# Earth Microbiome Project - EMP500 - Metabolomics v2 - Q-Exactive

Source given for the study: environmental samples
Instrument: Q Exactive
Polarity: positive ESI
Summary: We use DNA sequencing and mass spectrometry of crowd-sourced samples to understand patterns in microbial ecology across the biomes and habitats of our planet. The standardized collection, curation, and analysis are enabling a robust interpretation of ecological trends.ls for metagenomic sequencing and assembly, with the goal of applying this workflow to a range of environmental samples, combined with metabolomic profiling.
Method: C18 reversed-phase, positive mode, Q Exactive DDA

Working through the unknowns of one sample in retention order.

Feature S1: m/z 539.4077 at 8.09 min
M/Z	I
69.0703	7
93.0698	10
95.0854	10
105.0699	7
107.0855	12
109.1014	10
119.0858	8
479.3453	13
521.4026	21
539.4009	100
By mass alone: 119.0858 C9H11+, 109.1014 C8H13+, 107.0855 C8H11+, 105.0699 C8H9+, 95.0854 C7H11+, 93.0698 C7H9+, 69.0703 C5H9+.

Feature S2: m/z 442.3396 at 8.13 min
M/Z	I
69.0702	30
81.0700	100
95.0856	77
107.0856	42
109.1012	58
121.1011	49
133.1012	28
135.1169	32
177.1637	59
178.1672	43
Ion formula C29H45O3+; adduct and structure open. What was isolated is the M+1 isotope of that ion.

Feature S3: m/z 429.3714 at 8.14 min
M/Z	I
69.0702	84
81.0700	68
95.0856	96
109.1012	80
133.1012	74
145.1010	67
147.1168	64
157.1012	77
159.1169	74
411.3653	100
By mass alone: 157.1012 C12H13+, 109.1012 C8H13+, 95.0856 C7H11+, 81.0700 C6H9+, 69.0702 C5H9+.

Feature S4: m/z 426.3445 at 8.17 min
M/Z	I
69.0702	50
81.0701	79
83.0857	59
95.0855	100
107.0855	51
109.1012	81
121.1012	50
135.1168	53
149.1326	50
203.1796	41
Ion formula C29H45O2+; adduct and structure open. What was isolated is the M+1 isotope of that ion.

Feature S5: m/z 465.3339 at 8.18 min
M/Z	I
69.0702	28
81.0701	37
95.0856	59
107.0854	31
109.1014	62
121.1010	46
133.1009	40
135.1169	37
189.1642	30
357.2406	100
Likely formula C29H46O3 ([M+Na]+, ion C29H46NaO3+). Another ion of the same compound would help confirm this.
Assigned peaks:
357.2406 = C21H34NaO3+
189.1642 = C14H21+
109.1014 = C8H13+
107.0854 = C8H11+
95.0856 = C7H11+
81.0701 = C6H9+
69.0702 = C5H9+

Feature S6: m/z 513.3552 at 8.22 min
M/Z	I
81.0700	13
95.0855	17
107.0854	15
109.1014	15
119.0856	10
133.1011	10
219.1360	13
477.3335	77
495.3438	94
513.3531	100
Likely formula C30H50O5 ([M+Na]+, ion C30H50NaO5+).
Assigned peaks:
513.3531 = precursor
495.3438 = C30H48NaO4+ (H2O lost)
219.1360 = C12H20NaO2+
119.0856 = C9H11+
109.1014 = C8H13+
107.0854 = C8H11+
95.0855 = C7H11+
81.0700 = C6H9+

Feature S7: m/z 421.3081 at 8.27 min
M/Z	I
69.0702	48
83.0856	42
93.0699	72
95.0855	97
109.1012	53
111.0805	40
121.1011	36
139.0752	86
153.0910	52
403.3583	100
Likely formula C27H42O2 ([M+Na]+, ion C27H42NaO2+). Class: Steroids and steroid derivatives. Another ion of the same compound would help confirm this.
Assigned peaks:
153.0910 = C9H13O2+
139.0752 = C8H11O2+
111.0805 = C7H11O+
109.1012 = C8H13+
95.0855 = C7H11+
93.0699 = C7H9+
83.0856 = C6H11+
69.0702 = C5H9+

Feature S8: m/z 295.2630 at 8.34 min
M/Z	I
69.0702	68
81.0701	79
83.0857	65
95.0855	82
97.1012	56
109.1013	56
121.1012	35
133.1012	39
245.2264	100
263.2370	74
A weak lead: FA 18:1;O methyl ester, C19H36O3, [M+H-H2O]+.
Assigned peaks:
263.2370 = C18H31O+ (CH4O lost)
245.2264 = C18H29+ (CH6O2 lost)
109.1013 = C8H13+
97.1012 = C7H13+
95.0855 = C7H11+
83.0857 = C6H11+
81.0701 = C6H9+
69.0702 = C5H9+

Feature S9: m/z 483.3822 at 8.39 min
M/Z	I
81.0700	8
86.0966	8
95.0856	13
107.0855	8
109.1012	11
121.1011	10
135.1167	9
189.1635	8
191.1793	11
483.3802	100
By mass alone: 109.1012 C8H13+, 107.0855 C8H11+, 95.0856 C7H11+, 86.0966 C5H12N+, 81.0700 C6H9+. Often a marker: 86.0966 (leucine or isoleucine immonium); isomers are possible.

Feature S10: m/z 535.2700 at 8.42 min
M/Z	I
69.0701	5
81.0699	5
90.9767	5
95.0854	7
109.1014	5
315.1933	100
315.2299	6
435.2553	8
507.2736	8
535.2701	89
By mass alone: 109.1014 C8H13+, 95.0854 C7H11+, 69.0701 C5H9+.

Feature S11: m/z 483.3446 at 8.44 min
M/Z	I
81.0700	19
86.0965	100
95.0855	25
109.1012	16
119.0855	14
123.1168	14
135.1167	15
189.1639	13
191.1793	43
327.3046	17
By mass alone: 119.0855 C9H11+, 109.1012 C8H13+, 95.0855 C7H11+, 86.0965 C5H12N+, 81.0700 C6H9+. Often a marker: 86.0965 (leucine or isoleucine immonium); isomers are possible.

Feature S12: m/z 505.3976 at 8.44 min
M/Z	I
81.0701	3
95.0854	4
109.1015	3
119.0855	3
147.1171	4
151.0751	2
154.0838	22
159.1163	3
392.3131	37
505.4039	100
By mass alone: 119.0855 C9H11+, 109.1015 C8H13+, 95.0854 C7H11+, 81.0701 C6H9+.

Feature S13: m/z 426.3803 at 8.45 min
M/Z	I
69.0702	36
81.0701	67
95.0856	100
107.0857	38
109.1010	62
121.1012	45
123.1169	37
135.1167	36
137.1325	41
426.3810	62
By mass alone: 137.1325 C10H17+, 109.1010 C8H13+, 107.0857 C8H11+, 95.0856 C7H11+, 81.0701 C6H9+, 69.0702 C5H9+.

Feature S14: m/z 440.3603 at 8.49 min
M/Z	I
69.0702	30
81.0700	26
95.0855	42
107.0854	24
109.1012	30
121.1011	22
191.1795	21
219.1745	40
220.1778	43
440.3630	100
Ion formula C30H47O2+; adduct and structure open. What was isolated is the M+1 isotope of that ion.

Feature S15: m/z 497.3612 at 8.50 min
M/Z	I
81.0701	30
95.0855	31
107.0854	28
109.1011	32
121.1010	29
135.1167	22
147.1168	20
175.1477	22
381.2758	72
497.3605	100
Tentative composition C32H49O4+.
Assigned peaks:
497.3605 = precursor
175.1477 = C13H19+
109.1011 = C8H13+
107.0854 = C8H11+
95.0855 = C7H11+
81.0701 = C6H9+

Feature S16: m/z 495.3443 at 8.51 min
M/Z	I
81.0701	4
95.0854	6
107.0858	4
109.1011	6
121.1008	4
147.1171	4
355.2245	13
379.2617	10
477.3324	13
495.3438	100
Tentative composition C30H48NaO4+.
Assigned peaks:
495.3438 = precursor
477.3324 = C30H46NaO3+ (H2O lost)
379.2617 = C24H36NaO2+
355.2245 = C21H32NaO3+
109.1011 = C8H13+
107.0858 = C8H11+
95.0854 = C7H11+
81.0701 = C6H9+

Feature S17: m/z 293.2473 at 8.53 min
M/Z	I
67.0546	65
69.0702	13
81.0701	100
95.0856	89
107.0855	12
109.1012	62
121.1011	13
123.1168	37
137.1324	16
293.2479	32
A weak lead: FA 18:3 methyl ester, C19H32O2, [M+H]+.
Assigned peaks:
293.2479 = precursor
137.1324 = C10H17+
109.1012 = C8H13+
107.0855 = C8H11+
95.0856 = C7H11+
81.0701 = C6H9+
69.0702 = C5H9+
67.0546 = C5H7+

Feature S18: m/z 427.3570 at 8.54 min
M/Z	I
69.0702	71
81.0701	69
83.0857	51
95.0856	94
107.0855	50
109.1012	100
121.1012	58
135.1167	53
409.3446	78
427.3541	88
By mass alone: 109.1012 C8H13+, 107.0855 C8H11+, 95.0856 C7H11+, 83.0857 C6H11+, 81.0701 C6H9+, 69.0702 C5H9+.

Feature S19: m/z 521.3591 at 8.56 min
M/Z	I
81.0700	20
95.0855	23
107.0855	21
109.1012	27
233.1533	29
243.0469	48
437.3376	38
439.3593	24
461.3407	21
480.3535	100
By mass alone: 109.1012 C8H13+, 107.0855 C8H11+, 95.0855 C7H11+, 81.0700 C6H9+.

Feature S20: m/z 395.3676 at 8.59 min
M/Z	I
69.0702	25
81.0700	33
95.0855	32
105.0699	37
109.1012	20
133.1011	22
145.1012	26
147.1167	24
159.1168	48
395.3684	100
Likely formula C29H50O2 ([M+H-2H2O]+, ion C29H47+). Class: Steroids and steroid derivatives.
Assigned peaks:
395.3684 = precursor
109.1012 = C8H13+
105.0699 = C8H9+
95.0855 = C7H11+
81.0700 = C6H9+
69.0702 = C5H9+

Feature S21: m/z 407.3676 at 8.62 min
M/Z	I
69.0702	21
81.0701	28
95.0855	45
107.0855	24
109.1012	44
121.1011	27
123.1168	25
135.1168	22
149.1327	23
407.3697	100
Ranked ion formulas (unconfirmed): C30H47+ 0.88. Assuming C30H47+: fragments: 149.1327 C11H17+, 109.1012 C8H13+, 107.0855 C8H11+, 95.0855 C7H11+, 81.0701 C6H9+, 69.0702 C5H9+.

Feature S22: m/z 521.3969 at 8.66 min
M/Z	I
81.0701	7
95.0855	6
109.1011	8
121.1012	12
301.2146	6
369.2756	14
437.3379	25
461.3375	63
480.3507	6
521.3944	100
By mass alone: 109.1011 C8H13+, 95.0855 C7H11+, 81.0701 C6H9+.

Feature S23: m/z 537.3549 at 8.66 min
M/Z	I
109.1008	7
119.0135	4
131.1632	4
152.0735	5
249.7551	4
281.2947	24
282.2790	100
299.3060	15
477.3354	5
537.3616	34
Ion formula C32H50NaO5+; adduct and structure open. Another ion of the same compound would help confirm this. Much of the strong signal is not assigned to this ion.

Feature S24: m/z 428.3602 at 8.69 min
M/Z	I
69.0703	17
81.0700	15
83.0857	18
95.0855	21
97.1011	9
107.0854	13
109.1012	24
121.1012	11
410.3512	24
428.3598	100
Ion formula C29H47O2+; adduct and structure open. What was isolated is the M+1 isotope of that ion.

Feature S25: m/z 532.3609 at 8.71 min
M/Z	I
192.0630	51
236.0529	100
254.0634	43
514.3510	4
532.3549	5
Ranked ion formulas (unconfirmed): C29H51NNaO6+ 0.36.

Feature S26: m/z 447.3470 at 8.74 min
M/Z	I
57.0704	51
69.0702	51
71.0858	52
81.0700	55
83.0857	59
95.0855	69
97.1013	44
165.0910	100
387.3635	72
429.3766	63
Tentative composition C28H47O4+.
Assigned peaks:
165.0910 = C10H13O2+
97.1013 = C7H13+
95.0855 = C7H11+
83.0857 = C6H11+
81.0700 = C6H9+
71.0858 = C5H11+
69.0702 = C5H9+
57.0704 = C4H9+

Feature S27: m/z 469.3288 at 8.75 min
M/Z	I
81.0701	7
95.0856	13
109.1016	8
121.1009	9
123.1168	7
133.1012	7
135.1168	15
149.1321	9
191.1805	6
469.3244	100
By mass alone: 149.1321 C11H17+, 109.1016 C8H13+, 95.0856 C7H11+, 81.0701 C6H9+. Ranked ion formulas (unconfirmed): C28H46NaO4+ 0.09.

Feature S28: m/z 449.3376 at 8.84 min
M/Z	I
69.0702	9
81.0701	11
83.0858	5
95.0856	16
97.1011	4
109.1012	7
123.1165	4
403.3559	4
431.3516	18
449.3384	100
Tentative composition C29H46NaO2+. Another ion of the same compound would help confirm this.
Assigned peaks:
449.3384 = precursor
109.1012 = C8H13+
97.1011 = C7H13+
95.0856 = C7H11+
83.0858 = C6H11+
81.0701 = C6H9+
69.0702 = C5H9+

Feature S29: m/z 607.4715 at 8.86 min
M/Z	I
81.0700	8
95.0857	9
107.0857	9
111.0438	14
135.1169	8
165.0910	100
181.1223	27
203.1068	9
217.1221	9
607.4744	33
Tentative composition C40H63O4+.
Assigned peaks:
607.4744 = precursor
217.1221 = C14H17O2+
203.1068 = C13H15O2+
181.1223 = C11H17O2+
165.0910 = C10H13O2+
111.0438 = C6H7O2+
107.0857 = C8H11+
95.0857 = C7H11+
81.0700 = C6H9+

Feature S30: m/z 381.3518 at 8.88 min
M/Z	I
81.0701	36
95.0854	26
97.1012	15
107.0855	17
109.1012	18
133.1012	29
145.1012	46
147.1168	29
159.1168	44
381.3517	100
Likely formula C28H48O2 ([M+H-2H2O]+, ion C28H45+).
Assigned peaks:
381.3517 = precursor
109.1012 = C8H13+
107.0855 = C8H11+
97.1012 = C7H13+
95.0854 = C7H11+
81.0701 = C6H9+
